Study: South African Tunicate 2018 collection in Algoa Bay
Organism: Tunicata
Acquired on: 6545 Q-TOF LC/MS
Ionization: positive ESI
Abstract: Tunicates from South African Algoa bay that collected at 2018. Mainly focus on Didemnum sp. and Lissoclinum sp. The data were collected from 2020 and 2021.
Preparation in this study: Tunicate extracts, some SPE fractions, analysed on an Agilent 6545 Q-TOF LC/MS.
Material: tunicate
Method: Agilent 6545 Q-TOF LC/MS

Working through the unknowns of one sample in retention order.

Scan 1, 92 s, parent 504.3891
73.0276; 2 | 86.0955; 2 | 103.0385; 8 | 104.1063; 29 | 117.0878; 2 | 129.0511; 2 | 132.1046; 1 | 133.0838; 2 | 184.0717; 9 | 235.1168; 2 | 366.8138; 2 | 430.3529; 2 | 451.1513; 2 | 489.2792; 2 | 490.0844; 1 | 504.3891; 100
Small ions: 104.1063 C5H14NO+, 103.0385 C4H7O3+, 86.0955 C5H12N+, 73.0276 C3H5O2+. Possible markers: 104.1063 (choline). No formula scored well. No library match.

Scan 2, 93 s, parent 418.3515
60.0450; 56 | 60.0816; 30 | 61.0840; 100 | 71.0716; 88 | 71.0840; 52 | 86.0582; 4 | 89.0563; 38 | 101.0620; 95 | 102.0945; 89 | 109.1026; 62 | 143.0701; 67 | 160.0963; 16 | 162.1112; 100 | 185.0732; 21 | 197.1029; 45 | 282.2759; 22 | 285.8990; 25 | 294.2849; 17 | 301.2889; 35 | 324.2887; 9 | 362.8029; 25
Small ions: 60.0816 C3H10N+, 60.0450 C2H6NO+. No formula scored well. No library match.

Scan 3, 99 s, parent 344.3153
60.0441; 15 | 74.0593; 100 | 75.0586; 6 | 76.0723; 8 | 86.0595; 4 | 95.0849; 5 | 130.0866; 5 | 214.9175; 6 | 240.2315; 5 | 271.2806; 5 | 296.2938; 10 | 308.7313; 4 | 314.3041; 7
Likely formula C20H41NO3 ([M+H]+, ion C20H42NO3+). Estimated probability 0.82.
Assigned peaks: 60.0441 C2H6NO+; 74.0593 C3H8NO+; 86.0595 C4H8NO+; 95.0849 C7H11+; 130.0866 C6H12NO2+; 240.2315 C15H30NO+ (C5H12O2 lost); 296.2938 C19H38NO+ (CH4O2 lost); 314.3041 C19H40NO2+ (CH2O lost)

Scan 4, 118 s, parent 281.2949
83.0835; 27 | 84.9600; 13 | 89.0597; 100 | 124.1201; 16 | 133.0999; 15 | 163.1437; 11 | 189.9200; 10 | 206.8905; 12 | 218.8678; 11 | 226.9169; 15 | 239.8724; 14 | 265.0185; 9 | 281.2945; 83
No formula scored well. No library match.

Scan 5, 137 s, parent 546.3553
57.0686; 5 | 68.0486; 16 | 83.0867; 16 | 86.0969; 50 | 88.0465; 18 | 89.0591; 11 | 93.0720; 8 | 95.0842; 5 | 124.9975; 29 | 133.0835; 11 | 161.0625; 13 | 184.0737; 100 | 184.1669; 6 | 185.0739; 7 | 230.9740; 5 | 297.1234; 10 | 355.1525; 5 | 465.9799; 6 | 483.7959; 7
Likely formula C28H52NO7P ([M+H]+, ion C28H53NO7P+). Estimated probability 0.82.
Assigned peaks: 68.0486 C4H6N+; 86.0969 C5H12N+; 184.0737 C5H15NO4P+; 297.1234 C15H22O4P+

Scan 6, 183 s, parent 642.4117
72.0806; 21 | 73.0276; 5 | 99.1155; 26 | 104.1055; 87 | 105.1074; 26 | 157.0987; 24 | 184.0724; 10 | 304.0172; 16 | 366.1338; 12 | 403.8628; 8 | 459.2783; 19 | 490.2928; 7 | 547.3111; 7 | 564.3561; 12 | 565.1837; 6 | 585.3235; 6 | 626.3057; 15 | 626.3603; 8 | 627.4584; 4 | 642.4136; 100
Best ion formula, uncertain: C34H61NO8P+. This scan alone may not settle the call.

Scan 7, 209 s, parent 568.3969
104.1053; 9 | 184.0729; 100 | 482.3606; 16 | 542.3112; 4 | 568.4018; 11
A weak lead: LPC 20:0;O, C28H58NO8P, [M+H]+. Estimated probability 0.87.
Assigned peaks: 184.0729 C5H15NO4P+; 482.3606 C24H53NO6P+ (C4H6O2 lost); 568.4018 C28H59NO8P+ precursor

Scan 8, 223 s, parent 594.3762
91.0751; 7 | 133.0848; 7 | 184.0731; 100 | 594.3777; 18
A weak lead: PC 21:1;O, C29H56NO9P, [M+H]+. Estimated probability 0.57.
Assigned peaks: 91.0751 C4H11O2+; 184.0731 C5H15NO4P+; 594.3777 C29H57NO9P+ precursor

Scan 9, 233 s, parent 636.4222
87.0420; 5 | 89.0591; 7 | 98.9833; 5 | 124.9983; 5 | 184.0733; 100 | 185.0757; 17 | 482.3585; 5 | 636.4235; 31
Best ion formula, uncertain: C32H63NO9P+. Another ion of the same compound would help confirm this. Estimated probability 0.63.
Assigned peaks: 98.9833 H4O4P+; 184.0733 C5H15NO4P+; 482.3585 C24H53NO6P+ (C8H10O3 lost); 636.4235 C32H63NO9P+ precursor

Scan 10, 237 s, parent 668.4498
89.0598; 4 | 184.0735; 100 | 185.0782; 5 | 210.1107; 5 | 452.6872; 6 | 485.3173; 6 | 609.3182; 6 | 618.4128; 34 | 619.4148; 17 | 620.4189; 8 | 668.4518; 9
Best ion formula, uncertain: C33H67NO10P+. Class: Glycerophospholipids. Estimated probability 0.81.
Assigned peaks: 89.0598 C4H9O2+; 184.0735 C5H15NO4P+; 618.4128 C32H61NO8P+ (CH6O2 lost); 668.4518 C33H67NO10P+ precursor

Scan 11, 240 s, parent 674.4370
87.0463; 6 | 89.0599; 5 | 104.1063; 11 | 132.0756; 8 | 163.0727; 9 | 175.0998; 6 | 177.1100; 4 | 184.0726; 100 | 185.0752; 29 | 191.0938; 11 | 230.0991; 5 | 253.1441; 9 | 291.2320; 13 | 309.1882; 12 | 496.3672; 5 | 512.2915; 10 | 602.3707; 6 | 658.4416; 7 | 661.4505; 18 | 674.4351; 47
Best ion formula, uncertain: C35H65NO9P+. This scan alone may not settle the call. Estimated probability 0.88.
Assigned peaks: 104.1063 C5H14NO+; 184.0726 C5H15NO4P+; 191.0938 C11H13NO2+•; 253.1441 C14H21O4+; 291.2320 C19H31O2+; 674.4351 C35H65NO9P+ precursor

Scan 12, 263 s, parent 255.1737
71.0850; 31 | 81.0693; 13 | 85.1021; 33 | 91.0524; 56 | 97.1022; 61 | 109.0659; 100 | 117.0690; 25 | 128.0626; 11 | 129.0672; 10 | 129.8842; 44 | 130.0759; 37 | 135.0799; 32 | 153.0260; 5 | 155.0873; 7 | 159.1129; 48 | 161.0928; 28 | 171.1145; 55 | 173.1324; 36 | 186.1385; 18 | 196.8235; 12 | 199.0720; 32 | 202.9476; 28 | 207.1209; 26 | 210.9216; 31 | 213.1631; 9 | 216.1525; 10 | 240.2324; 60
Small ions: 173.1324 C13H17+, 117.0690 C9H9+, 81.0693 C6H9+, 71.0850 C5H11+. No formula scored well. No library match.

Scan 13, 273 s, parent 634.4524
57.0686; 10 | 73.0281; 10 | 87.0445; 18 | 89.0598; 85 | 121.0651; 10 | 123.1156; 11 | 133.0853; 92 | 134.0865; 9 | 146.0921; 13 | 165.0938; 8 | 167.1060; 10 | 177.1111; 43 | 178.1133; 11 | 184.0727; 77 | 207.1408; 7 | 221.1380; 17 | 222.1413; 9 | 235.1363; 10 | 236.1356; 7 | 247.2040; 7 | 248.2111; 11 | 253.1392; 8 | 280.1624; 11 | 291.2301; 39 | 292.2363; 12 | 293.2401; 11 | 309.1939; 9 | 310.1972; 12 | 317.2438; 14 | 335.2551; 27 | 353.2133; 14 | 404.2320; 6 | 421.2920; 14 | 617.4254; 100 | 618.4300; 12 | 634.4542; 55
Losses from the precursor: NH3 to 617.4254. Small ions: 146.0921 C5H12N3O2+, 121.0651 C8H9O+, 89.0598 C4H9O2+, 87.0445 C4H7O2+, 73.0281 C3H5O2+. Possible markers: 89.0598 (polyethylene glycol unit). No formula scored well. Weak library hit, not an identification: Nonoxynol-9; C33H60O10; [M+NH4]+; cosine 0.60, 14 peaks.

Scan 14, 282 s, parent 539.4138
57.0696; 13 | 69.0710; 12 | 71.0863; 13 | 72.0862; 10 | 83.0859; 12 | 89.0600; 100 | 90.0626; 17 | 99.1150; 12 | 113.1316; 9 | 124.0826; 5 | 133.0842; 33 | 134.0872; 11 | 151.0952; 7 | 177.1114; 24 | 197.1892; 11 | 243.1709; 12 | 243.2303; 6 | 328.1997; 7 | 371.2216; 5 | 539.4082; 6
Likely formula C28H58O9 ([M+H]+, ion C28H59O9+). Estimated probability 0.90.
Ranked candidates for C28H58O9 [M+H]+: Octaethylene glycol monododecyl ether, CCCCCCCCCCCCOCCOCCOCCOCCOCCOCCOCCOCCO, p=50%; CCCCCCCOCCOCCOCCOCCOCCOCCOCCOCCOCCCCC, p=6%; something else, p=44%
Assigned peaks: 57.0696 C4H9+; 71.0863 C5H11+; 83.0859 C6H11+; 89.0600 C4H9O2+; 113.1316 C8H17+; 177.1114 C8H17O4+; 197.1892 C13H25O+

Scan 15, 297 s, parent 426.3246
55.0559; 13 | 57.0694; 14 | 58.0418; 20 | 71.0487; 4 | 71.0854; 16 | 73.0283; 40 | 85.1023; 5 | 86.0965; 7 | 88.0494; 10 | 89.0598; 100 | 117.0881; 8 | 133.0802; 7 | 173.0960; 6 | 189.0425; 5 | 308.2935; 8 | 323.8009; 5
Small ions: 89.0598 C4H9O2+, 86.0965 C5H12N+, 73.0283 C3H5O2+, 71.0854 C5H11+, 57.0694 C4H9+. Possible markers: 89.0598 (polyethylene glycol unit). No formula scored well. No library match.

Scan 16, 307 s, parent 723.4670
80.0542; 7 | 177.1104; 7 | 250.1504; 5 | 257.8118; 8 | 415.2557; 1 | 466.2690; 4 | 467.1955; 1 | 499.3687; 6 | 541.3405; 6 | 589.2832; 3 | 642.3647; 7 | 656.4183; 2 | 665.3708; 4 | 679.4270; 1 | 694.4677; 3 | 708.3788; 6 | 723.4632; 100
Best ion formula, uncertain: C35H72KO12+. Another ion of the same compound would help confirm this.
